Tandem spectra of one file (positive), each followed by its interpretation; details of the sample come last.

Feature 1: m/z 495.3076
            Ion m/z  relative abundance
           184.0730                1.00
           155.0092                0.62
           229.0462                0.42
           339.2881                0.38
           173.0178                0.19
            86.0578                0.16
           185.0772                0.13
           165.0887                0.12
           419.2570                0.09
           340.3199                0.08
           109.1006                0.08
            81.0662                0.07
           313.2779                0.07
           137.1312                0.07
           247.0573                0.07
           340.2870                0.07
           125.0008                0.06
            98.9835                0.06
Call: Small ions: 137.1312 C10H17+, 109.1006 C8H13+. It comes off at 345 s.

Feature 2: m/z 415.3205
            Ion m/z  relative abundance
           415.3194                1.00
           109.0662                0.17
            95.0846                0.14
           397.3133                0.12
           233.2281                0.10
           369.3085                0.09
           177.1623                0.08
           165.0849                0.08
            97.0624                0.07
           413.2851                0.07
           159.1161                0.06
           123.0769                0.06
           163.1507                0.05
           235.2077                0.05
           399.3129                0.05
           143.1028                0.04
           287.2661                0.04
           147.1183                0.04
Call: Small ions: 159.1161 C12H15+, 95.0846 C7H11+. It comes off at 417 s.

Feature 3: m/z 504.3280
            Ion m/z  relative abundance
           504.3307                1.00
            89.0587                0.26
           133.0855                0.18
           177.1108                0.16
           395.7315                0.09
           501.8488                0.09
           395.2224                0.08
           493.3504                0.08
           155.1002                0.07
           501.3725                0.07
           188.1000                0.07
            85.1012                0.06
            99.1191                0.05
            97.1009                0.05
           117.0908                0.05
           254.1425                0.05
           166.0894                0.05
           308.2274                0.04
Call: Small ions: 133.0855 C6H13O3+, 117.0908 C6H13O2+, 97.1009 C7H13+, 89.0587 C4H9O2+, 85.1012 C6H13+. Commonly read as 133.0855 (polyethylene glycol unit), 89.0587 (polyethylene glycol unit), though other structures fit. It comes off at 421 s.

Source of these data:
Sample origin: Homo sapiens
MS platform: maXis impact HD
Preparation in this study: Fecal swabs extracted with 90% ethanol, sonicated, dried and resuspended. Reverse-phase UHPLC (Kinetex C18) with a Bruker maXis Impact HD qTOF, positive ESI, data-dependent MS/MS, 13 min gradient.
Material: stool (fecal swab)
Method: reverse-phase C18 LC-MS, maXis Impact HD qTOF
Extract: 90% ethanol-water
Study: American Gut Phase 1 - Metabolomics
Tags: human, stool, fecal, metabolome
